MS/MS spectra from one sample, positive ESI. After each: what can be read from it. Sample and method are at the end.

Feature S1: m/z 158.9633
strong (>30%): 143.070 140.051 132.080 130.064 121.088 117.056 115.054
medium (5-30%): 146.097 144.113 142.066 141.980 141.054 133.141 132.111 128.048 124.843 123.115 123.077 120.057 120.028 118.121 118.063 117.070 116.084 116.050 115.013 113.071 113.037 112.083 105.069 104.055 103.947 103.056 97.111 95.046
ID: No annotation. Observed at 94 s.

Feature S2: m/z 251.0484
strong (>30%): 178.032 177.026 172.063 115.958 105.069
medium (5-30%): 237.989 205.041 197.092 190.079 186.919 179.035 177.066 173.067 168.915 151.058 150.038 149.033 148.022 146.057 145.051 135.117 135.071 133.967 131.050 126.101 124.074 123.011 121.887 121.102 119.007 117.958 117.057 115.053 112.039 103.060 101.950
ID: Mass differences fit CH2O2 to 205.041. Observed at 456 s.

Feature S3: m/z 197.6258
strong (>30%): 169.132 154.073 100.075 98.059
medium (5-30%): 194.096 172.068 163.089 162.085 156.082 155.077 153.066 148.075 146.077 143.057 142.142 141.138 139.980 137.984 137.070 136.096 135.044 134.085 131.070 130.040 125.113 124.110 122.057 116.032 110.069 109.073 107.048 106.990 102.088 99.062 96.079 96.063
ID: No confident match or formula. Observed at 307 s.

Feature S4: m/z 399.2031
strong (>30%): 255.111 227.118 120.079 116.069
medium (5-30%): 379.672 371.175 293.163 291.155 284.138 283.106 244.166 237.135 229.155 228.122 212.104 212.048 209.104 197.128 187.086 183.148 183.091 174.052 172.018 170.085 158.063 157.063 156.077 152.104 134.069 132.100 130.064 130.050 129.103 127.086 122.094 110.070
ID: Mass differences fit C2H4 to 371.175. By mass alone: 116.069 C5H10NO2+. Observed at 340 s.

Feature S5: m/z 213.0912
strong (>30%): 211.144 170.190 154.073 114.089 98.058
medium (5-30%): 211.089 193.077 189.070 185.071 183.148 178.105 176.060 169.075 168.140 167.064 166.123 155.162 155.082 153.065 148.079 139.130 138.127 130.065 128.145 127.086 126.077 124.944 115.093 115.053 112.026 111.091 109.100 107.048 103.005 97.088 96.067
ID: Unknown. Observed at 430 s.

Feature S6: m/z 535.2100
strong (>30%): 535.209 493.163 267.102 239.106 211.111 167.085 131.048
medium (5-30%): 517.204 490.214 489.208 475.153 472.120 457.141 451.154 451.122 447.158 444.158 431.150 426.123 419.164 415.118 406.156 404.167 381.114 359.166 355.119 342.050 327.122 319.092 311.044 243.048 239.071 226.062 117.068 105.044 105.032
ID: Likely formula C34H30O6 ([M+H]+, ion C34H31O6+). This scan alone may not settle the call. Observed at 654 s.
Peaks:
  535.209 C34H31O6+ precursor
  517.204 C34H29O5+ (H2O lost)
  493.163 C31H25O6+ (C3H6 lost)
  489.208 C33H29O4+ (CH2O2 lost)
  475.153 C31H23O5+ (C3H8O lost)
  457.141 C31H21O4+ (C3H10O2 lost)
  451.154 C29H23O5+ (C5H8O lost)
  447.158 C30H23O4+ (C4H8O2 lost)
  431.150 C26H23O6+
  419.164 C29H23O3+
  415.118 C25H19O6+
  381.114 C25H17O4+
  359.166 C24H23O3+
  355.119 C20H19O6+
  327.122 C19H19O5+
  319.092 C20H15O4+
  267.102 C17H15O3+
  239.106 C16H15O2+
  239.071 C15H11O3+
  211.111 C15H15O+
  167.085 C13H11+
  131.048 C9H7O+
  117.068 C9H9+
  105.032 C7H5O+
Chance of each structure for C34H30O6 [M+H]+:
  CC(C)C1=C(O)C(=O)C(C=Cc2ccccc2)=C(C2=C(C=Cc3ccccc3)C(=O)C(O)=C(C(C)C)C2=O)C1=O (in silico) (11%)
  not listed (89%)

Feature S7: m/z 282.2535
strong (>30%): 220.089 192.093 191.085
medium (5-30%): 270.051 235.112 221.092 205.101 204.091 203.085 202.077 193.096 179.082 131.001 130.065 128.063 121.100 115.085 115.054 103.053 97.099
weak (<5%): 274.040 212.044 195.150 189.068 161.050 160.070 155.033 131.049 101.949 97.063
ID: By mass alone: 115.085 C5H11N2O+, 97.099 C7H13+. Observed at 476 s.

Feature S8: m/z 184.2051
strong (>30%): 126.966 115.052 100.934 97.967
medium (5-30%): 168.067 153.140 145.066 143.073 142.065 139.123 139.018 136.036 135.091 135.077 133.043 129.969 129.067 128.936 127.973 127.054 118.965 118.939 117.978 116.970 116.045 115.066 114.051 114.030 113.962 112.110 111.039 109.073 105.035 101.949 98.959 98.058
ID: By mass alone: 112.110 C7H14N+. Observed at 460 s.

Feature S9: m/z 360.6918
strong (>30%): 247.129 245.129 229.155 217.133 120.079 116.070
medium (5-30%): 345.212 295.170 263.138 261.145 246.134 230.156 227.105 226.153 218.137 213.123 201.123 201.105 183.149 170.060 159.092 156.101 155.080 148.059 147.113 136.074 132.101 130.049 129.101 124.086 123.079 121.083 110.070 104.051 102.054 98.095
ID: By mass alone: 116.070 C5H10NO2+, 102.054 C4H8NO2+, 98.095 C6H12N+. Observed at 270 s.

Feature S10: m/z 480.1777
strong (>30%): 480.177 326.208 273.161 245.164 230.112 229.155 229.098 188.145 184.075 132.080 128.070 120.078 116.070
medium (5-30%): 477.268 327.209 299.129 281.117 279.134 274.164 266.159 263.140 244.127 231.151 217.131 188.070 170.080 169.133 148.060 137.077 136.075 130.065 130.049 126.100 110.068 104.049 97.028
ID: By mass alone: 116.070 C5H10NO2+. Observed at 355 s.

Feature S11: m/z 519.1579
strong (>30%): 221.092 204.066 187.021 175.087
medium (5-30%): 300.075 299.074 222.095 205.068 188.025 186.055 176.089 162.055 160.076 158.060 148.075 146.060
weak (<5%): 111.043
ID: Formula candidates: C24H27N2O11+, score 0.35. Observed at 479 s.

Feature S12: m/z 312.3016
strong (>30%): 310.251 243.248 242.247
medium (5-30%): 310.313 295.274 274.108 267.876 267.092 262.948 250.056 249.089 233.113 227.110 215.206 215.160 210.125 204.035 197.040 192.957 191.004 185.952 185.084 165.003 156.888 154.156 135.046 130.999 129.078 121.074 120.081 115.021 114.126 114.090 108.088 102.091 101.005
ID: Mass differences fit NH3 to 295.274. By mass alone: 114.126 C7H16N+. Observed at 565 s.

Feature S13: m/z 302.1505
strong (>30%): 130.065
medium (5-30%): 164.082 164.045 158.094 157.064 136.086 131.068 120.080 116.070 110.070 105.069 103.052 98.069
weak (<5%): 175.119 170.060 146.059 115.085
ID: By mass alone: 116.070 C5H10NO2+. Formula candidates: C13H24N3O3S+, score 0.18. Observed at 340 s.

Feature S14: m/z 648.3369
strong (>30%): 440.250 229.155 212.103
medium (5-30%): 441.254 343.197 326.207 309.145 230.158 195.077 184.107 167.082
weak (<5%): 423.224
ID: Likely formula C35H45N5O7 ([M+H]+, ion C35H46N5O7+). This scan alone may not settle the call. Observed at 360 s.
Peaks:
  229.155 C11H21N2O3+
  212.103 C9H14N3O3+
  195.077 C9H11N2O3+
  184.107 C8H14N3O2+
  167.082 C8H11N2O2+

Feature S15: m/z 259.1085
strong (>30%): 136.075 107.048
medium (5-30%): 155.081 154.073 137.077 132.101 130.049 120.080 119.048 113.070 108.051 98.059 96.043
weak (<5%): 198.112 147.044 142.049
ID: Formula candidates: C11H19N2O3S+, score 0.35; C14H15N2O3+, score 0.09. Observed at 128 s.

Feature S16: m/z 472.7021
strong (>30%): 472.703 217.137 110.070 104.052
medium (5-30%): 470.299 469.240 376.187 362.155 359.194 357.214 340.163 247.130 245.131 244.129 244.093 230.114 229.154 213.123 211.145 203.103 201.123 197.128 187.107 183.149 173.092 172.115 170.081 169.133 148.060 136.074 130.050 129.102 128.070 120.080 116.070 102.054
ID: By mass alone: 116.070 C5H10NO2+, 102.054 C4H8NO2+. Observed at 231 s.

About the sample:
Source: Photorhabdus or Xenorhabdus
Acquired on: impact
Preparation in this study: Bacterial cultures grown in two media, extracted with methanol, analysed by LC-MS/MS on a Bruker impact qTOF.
This injection: material: bacterial culture extract; method: Bruker impact qTOF LC-MS/MS; extract: methanol
Data set: PhotoXeno Thai screen
